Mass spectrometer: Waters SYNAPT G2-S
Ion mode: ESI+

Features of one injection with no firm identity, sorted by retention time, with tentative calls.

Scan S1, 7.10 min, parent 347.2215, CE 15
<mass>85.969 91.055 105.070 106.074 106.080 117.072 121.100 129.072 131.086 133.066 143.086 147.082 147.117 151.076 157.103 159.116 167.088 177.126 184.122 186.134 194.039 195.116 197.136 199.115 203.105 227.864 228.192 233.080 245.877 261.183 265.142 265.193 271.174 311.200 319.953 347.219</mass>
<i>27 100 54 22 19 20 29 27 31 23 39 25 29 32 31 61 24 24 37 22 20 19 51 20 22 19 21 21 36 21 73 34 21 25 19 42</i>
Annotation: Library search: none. No confident formula.

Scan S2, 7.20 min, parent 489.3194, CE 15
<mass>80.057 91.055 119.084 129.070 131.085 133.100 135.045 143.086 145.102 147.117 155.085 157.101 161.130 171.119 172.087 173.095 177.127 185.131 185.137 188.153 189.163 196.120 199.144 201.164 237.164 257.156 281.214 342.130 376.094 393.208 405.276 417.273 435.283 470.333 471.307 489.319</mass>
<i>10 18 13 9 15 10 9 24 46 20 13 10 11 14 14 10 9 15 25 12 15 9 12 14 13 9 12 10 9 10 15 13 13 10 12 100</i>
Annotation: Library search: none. No confident formula.

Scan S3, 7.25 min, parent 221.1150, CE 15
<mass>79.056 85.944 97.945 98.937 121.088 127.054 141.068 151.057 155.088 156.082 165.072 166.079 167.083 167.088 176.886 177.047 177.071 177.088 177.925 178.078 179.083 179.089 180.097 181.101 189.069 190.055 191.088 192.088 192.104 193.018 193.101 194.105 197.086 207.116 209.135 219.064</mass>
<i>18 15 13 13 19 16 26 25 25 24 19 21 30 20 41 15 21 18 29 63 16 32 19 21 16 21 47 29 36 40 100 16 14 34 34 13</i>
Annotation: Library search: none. No confident formula. Mass differences fit 3 H2O to 167.083.

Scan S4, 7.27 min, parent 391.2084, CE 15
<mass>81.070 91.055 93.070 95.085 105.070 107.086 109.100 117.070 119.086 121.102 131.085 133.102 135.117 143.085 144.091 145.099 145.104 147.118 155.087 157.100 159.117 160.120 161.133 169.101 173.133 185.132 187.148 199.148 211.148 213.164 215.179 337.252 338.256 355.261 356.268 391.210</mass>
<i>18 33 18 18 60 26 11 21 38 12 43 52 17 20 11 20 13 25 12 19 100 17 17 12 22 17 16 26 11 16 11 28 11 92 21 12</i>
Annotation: Ion formula probably C20H32NaO6+. A better scan would help confirm this.
Peaks: 81.070: C6H9+; 91.055: C7H7+; 93.070: C7H9+; 95.085: C7H11+; 105.070: C8H9+; 107.086: C8H11+; 117.070: C9H9+; 119.086: C9H11+; 121.102: C9H13+; 131.085: C10H11+; 133.102: C10H13+; 135.117: C10H15+; 143.085: C11H11+; 147.118: C11H15+; 155.087: C12H11+; 159.117: C12H15+; 161.133: C12H17+; 169.101: C13H13+; 173.133: C13H17+; 185.132: C14H17+; 187.148: C14H19+; 199.148: C15H19+; 213.164: C16H21+; 215.179: C16H23+; 391.210: precursor

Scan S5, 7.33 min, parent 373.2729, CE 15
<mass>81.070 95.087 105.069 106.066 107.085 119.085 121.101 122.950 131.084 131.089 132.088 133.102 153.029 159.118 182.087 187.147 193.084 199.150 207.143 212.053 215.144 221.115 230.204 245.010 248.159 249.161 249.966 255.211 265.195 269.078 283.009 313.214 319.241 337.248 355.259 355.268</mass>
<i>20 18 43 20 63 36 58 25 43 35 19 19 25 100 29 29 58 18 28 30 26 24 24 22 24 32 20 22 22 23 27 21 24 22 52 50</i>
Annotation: Ion formula probably C24H37O3+. A better scan would help confirm this.

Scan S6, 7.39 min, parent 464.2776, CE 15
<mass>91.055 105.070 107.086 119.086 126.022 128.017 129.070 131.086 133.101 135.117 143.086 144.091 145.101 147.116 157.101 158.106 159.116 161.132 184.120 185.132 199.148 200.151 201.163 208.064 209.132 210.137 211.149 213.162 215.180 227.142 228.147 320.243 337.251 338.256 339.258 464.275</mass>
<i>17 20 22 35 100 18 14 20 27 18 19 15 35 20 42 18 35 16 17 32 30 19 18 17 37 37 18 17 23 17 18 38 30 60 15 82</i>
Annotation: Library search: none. Ranked ion formulas (unconfirmed): C21H42N3O6S+ (77% of fragment height).

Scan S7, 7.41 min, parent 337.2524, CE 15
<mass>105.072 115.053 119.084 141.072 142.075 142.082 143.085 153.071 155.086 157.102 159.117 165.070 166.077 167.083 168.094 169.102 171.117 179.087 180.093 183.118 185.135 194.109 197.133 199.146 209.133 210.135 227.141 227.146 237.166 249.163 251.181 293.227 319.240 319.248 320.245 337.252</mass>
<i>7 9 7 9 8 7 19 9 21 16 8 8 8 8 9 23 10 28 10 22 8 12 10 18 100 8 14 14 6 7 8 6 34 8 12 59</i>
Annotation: Probably not a sample metabolite as such: calcium adduct ion, CaC18H37N2O+.

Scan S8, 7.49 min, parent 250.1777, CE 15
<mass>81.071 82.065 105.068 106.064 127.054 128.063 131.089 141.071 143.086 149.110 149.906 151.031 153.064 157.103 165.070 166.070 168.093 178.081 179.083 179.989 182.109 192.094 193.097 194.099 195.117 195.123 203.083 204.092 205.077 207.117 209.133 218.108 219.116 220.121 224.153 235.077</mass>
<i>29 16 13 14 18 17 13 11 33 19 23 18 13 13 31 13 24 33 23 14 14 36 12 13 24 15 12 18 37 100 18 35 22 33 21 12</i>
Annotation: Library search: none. No confident formula. The spectrum may be mixed.

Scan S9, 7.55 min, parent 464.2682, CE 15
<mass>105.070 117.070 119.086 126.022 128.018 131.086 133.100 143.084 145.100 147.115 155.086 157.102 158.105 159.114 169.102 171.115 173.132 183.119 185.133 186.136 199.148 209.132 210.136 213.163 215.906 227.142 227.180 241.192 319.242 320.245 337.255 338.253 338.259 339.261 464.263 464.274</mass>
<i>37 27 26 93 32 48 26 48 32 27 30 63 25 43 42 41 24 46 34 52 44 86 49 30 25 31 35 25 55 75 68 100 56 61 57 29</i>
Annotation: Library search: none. No confident formula.

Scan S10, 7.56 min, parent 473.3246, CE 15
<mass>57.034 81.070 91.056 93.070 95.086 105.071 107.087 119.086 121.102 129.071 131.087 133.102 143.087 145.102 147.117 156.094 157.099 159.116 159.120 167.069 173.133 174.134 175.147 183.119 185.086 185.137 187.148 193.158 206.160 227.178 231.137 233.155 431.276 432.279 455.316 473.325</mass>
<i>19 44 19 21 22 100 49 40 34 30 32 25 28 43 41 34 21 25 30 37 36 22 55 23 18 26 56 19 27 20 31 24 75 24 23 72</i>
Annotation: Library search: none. No confident formula. Mass differences fit H2O to 455.316.

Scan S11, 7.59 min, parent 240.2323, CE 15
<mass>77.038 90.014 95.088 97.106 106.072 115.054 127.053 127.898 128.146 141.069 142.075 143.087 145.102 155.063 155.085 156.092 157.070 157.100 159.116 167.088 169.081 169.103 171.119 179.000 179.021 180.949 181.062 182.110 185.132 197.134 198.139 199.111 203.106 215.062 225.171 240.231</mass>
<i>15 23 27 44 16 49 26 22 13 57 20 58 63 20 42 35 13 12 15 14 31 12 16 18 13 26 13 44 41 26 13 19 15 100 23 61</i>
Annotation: Composition C15H30NO+; not identified further. Possibly formed in the source. Much of the strong signal is not assigned to this ion.

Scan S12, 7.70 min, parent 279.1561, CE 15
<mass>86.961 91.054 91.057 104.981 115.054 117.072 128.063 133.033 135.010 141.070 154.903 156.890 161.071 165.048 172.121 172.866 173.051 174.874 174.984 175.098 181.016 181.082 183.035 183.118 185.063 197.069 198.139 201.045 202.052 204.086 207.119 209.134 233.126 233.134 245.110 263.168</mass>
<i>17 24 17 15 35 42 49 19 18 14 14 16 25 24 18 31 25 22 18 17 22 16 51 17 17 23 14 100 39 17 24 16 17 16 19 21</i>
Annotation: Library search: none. No confident formula.

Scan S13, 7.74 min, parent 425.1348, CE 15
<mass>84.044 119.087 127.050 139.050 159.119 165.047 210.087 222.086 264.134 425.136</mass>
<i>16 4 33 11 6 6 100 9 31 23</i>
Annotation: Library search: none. No confident formula.

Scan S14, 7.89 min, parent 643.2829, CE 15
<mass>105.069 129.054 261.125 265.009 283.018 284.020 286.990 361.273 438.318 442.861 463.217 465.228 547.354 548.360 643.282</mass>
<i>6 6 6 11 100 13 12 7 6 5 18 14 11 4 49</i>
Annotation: Ion formula probably C29H49NaO12P+.

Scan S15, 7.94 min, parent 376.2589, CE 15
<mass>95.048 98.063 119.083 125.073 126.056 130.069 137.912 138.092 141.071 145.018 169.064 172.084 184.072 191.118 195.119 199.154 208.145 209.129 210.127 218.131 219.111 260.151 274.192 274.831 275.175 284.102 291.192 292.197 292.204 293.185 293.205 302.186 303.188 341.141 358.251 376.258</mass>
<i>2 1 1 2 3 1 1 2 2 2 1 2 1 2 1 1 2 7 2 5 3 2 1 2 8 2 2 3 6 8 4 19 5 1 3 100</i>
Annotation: Ion formula probably C21H34N3O3+. A better scan would help confirm this.

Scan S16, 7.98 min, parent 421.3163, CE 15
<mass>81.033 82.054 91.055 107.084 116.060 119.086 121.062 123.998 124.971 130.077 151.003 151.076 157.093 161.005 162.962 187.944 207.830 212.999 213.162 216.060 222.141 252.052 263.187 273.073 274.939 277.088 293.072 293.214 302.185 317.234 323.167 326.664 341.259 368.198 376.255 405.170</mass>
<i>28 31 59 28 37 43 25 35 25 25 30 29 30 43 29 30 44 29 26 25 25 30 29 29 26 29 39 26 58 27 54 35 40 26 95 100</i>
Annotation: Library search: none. No confident formula.
